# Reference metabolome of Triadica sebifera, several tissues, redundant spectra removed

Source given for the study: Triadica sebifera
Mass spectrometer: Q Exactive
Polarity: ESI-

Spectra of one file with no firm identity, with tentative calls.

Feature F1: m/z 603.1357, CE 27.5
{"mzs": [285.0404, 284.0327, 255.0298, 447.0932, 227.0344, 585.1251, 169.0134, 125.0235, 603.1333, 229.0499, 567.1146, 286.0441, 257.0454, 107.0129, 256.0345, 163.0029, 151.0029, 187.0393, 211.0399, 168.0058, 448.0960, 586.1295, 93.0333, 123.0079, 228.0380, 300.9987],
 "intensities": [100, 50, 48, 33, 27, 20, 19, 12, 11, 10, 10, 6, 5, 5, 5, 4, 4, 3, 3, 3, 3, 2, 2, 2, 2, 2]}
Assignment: Likely formula C28H28O15 ([M-H]-, ion C28H27O15-).
Fragment ions: 227.0344 C13H7O4- | 229.0499 C13H9O4- | 257.0454 C14H9O5- | 284.0327 C15H8O6-• | 285.0404 C15H9O6- | 447.0932 C21H19O11- (C7H8O4 lost) | 567.1146 C28H23O13- (2 H2O lost) | 585.1251 C28H25O14- (H2O lost) | 603.1333 C28H27O15- precursor

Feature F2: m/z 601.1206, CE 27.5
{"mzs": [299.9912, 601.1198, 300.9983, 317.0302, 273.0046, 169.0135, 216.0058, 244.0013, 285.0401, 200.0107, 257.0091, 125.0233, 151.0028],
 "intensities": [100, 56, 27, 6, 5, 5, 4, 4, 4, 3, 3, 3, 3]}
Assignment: Best ion formula, uncertain: C28H25O15-.
Fragment ions: 169.0135 C7H5O5- | 317.0302 C15H9O8- | 601.1198 C28H25O15- precursor

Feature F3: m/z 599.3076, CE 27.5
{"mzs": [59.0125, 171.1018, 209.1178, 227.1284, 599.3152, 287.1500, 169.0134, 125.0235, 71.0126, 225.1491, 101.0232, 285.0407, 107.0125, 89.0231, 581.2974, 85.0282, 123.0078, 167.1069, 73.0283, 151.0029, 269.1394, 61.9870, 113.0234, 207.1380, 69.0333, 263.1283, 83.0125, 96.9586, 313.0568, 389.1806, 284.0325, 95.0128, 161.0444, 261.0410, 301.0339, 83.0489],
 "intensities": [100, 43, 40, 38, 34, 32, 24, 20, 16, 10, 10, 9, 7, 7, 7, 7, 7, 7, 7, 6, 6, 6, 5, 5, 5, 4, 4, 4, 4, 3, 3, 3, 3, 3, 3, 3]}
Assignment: Formula candidates: C31H43N4O8-, score 0.09.

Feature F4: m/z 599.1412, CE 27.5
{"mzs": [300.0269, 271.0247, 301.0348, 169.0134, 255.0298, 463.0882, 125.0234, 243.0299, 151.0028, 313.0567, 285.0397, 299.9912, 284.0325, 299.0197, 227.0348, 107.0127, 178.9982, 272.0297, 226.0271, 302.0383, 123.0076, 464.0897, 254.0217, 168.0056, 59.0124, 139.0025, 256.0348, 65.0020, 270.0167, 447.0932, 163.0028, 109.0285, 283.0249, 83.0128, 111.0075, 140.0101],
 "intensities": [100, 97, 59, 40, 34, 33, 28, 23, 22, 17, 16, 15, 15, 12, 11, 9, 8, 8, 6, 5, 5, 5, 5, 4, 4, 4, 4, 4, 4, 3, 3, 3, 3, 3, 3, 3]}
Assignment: Likely formula C29H28O14 ([M-H]-, ion C29H27O14-). Likely class: Flavonoids.
Fragment ions: 169.0134 C7H5O5- | 227.0348 C13H7O4- | 243.0299 C13H7O5- | 284.0325 C15H8O6-• | 301.0348 C15H9O7- | 313.0567 C13H13O9- | 463.0882 C21H19O12- (C8H8O2 lost)

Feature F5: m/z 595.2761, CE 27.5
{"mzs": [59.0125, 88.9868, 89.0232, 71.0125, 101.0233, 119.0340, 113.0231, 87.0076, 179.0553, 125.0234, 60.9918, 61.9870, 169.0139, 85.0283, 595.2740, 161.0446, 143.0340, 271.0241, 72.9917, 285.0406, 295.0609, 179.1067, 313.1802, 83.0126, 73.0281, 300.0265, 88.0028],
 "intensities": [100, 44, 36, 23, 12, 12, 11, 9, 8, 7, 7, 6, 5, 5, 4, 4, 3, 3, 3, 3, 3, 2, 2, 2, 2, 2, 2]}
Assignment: Likely formula C30H44O12 ([M-H]-, ion C30H43O12-).

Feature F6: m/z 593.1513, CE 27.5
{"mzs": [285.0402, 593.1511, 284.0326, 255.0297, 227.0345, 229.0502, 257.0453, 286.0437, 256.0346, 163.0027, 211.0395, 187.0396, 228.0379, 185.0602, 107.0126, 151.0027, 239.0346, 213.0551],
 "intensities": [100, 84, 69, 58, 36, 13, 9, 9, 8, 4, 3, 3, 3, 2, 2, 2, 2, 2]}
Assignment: [M-H]- of C27H30O15; a weak lead is kaempferol-3-O-rutinoside, CC1OC(OCC2OC(Oc3c(-c4ccc(O)cc4)oc4cc(O)cc(O)c4c3=O)C(O)C(O)C2O)C(O)C(O)C1O or something close to it.
Fragment ions: 227.0345 C13H7O4- | 229.0502 C13H9O4- | 257.0453 C14H9O5- | 284.0326 C15H8O6-• | 285.0402 C15H9O6- | 593.1511 C27H29O15- precursor
Ranked candidates for C27H30O15 [M-H]-: 67% kaempferol-3-O-rutinoside, CC1OC(OCC2OC(Oc3c(-c4ccc(O)cc4)oc4cc(O)cc(O)c4c3=O)C(O)C(O)C2O)C(O)C(O)C1O | 3% Kaempferol-3-O-glucoside-3''-rhamnoside, CC1OC(OC2C(O)C(CO)OC(Oc3c(-c4ccc(O)cc4)oc4cc(O)cc(O)c4c3=O)C2O)C(O)C(O)C1O | 3% Kaempferol-7-O-neohesperidoside, CC1OC(OC2C(Oc3c(-c4ccc(O)cc4)oc4cc(O)cc(O)c4c3=O)OC(CO)C(O)C2O)C(O)C(O)C1O | 27% not listed

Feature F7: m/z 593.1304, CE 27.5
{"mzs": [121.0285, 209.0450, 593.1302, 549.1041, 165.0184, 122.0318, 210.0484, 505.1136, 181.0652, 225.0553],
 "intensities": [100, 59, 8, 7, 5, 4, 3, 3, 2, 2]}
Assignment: Likely formula C30H26O13 ([M-H]-, ion C30H25O13-).

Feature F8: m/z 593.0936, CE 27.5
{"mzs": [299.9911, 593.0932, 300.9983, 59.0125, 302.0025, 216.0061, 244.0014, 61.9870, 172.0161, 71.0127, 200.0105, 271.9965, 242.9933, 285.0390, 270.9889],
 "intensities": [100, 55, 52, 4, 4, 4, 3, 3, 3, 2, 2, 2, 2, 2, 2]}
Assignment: Best ion formula, uncertain: C29H21O14-. Likely class: Tannins.
